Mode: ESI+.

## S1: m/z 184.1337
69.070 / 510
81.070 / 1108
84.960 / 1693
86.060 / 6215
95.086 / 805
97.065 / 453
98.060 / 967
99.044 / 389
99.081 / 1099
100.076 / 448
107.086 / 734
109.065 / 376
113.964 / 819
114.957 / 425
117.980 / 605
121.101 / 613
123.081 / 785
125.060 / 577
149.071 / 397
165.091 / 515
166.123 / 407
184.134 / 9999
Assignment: C10H18NO2+; most likely C10H17NO2 as [M+H]+. No structure assigned. Estimated probability 0.75. Retention time: 3.1 min.

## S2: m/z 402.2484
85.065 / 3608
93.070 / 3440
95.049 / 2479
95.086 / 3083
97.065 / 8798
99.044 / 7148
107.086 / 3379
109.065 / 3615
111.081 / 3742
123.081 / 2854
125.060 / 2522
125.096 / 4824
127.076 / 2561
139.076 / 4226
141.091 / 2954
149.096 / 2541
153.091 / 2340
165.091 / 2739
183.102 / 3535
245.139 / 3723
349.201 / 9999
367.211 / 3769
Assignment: Precursor loses H2O + NH3 to 367.211. C20H36NO7+; most likely C20H32O7 as [M+NH4]+. No structure assigned. Estimated probability 0.85. Retention time: 3.4 min.

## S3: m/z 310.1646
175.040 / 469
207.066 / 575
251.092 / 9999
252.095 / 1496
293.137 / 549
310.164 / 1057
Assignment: Precursor loses C3H9N to 251.092. Fragment formulas: 251.092 C13H15O5+, 207.066 C11H11O4+. [M]+ of C16H24NO5, probably Sinapine, COc1cc(C=CC(=O)OCC[N+](C)(C)C)cc(OC)c1O. Likely class: Cinnamic acids and derivatives. Estimated probability 0.88. Retention time: 2.4 min.
Possible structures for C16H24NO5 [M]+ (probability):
Sinapine, COc1cc(C=CC(=O)OCC[N+](C)(C)C)cc(OC)c1O (0.88)
something else (0.12)

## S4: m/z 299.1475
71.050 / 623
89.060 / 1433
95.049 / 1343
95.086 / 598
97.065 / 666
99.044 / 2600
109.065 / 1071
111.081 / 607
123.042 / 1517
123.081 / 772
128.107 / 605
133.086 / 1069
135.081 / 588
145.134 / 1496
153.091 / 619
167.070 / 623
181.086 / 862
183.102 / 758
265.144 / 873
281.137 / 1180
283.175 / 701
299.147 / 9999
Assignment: Precursor loses H2O to 281.137. Low-mass fragments fit 145.134 C7H17N2O+, 99.044 C5H7O2+, 89.060 C4H9O2+. Often a marker: 89.060 (polyethylene glycol unit); isomers are possible. Retention time: 2.4 min.

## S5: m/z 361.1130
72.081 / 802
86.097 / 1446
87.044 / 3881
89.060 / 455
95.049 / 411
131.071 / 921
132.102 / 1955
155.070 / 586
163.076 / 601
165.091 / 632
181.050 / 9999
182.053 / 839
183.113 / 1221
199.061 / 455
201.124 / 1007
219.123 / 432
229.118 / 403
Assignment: Precursor loses C6H12O6 to 181.050. Low-mass fragments fit 132.102 C6H14NO2+, 87.044 C4H7O2+, 86.097 C5H12N+. Retention time: 2.2 min.

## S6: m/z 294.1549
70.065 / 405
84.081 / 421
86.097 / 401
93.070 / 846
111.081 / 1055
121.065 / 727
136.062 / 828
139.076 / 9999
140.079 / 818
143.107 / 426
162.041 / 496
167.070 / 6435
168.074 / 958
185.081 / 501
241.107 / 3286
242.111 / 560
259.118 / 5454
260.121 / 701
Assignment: Precursor loses H2O + NH3 to 259.118. A weak lead: MG 9:2;O3, C12H20O7, [M+NH4]+. Estimated probability 0.50. Retention time: 2.2 min.

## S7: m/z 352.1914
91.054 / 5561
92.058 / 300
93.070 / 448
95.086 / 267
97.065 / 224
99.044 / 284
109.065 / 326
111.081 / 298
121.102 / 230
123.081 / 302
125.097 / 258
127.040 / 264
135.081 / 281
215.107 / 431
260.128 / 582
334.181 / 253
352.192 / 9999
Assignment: Tentative composition C22H26NO3+. A better scan would help confirm this. Estimated probability 0.83. Retention time: 3.0 min.

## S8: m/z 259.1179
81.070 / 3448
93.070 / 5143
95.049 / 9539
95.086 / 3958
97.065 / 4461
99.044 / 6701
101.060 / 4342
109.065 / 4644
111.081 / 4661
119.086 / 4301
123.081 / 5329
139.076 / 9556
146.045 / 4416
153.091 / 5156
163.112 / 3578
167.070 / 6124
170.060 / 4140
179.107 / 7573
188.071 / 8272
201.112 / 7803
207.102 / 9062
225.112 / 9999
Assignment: Precursor loses C6H10O5 to 97.065. Fragments: 201.112 C10H17O4+, 139.076 C8H11O2+, 95.049 C6H7O+. The ion is C12H19O6+. Estimated probability 0.99. Retention time: 2.2 min.

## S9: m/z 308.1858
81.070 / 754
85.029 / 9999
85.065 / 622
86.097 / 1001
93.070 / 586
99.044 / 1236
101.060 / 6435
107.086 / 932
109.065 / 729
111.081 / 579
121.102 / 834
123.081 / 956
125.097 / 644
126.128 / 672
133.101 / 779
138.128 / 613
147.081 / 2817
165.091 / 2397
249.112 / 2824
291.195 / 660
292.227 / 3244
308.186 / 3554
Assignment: Precursor loses C3H9N to 249.112. Peaks explained: 249.112 C14H17O4+, 147.081 C10H11O+, 101.060 C5H9O2+, 85.029 C4H5O2+. C17H26NO4+; most likely C17H25NO4 as [M+H]+. No structure assigned. Estimated probability 0.81. Retention time: 3.4 min.

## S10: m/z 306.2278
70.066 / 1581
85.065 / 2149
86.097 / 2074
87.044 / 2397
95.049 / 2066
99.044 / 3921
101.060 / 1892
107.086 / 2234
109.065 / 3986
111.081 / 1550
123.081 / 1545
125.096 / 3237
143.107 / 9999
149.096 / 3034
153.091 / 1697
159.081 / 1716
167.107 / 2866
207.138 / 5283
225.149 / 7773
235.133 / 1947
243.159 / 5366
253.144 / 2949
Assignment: Fragments: 243.159 C13H23O4+, 225.149 C13H21O3+, 143.107 C8H15O2+. Tentative composition C15H32NO5+. Estimated probability 0.78. Retention time: 2.1 min.

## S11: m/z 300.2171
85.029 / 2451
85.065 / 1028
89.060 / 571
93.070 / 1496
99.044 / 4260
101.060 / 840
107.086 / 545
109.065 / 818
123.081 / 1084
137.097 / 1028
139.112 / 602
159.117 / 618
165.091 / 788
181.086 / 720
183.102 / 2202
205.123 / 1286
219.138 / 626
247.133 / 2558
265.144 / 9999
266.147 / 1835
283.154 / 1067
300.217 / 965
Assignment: The ion is C16H30NO4+. Some main peaks are unassigned, so the spectrum may be mixed. Retention time: 3.4 min.

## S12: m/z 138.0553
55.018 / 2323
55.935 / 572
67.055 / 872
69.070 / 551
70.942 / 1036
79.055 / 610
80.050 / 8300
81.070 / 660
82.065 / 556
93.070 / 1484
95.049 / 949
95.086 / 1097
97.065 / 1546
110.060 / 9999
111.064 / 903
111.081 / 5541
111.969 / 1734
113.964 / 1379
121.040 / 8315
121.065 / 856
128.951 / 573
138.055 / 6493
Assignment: Precursor loses CO to 110.060. The ion is C7H8NO2+. Retention time: 2.4 min.

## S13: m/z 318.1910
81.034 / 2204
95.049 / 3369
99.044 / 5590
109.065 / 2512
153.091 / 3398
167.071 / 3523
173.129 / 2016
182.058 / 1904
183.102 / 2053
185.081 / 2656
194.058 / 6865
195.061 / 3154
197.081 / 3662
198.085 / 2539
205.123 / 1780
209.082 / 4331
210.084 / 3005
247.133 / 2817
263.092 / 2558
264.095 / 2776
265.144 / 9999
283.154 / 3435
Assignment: Precursor loses H2O + NH3 to 283.154. C15H28NO6+; most likely C15H24O6 as [M+NH4]+. No structure assigned. A better scan would help confirm this. Estimated probability 0.86. Retention time: 2.2 min.

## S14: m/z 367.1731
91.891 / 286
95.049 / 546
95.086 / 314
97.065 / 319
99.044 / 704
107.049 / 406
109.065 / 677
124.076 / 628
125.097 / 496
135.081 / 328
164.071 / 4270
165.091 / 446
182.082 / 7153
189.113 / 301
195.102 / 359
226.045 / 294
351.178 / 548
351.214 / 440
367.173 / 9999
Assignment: Low-mass fragments fit 124.076 C7H10NO+, 109.065 C7H9O+, 99.044 C5H7O2+. Retention time: 2.7 min.

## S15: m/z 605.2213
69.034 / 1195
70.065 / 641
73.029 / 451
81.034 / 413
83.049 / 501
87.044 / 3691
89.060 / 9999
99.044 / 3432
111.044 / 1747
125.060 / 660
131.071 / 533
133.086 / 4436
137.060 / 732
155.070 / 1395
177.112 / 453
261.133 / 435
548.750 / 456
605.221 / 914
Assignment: [M+Na]+ of C28H38O13; a weak lead is Lyoniresinol 9'-glucoside, COc1cc(C2c3c(cc(OC)c(O)c3OC)CC(CO)C2COC2OC(CO)C(O)C(O)C2O)cc(OC)c1O or something close to it. Likely class: Lignan glycosides. Another ion of the same compound would help confirm this. Estimated probability 0.62. Retention time: 2.7 min.

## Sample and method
Organism or sample type: Homo sapiens
Acquired on: Q Exactive
Study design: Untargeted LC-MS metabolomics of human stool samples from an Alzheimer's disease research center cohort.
Material: stool
Data set: U19 Stanford ADRC Samples
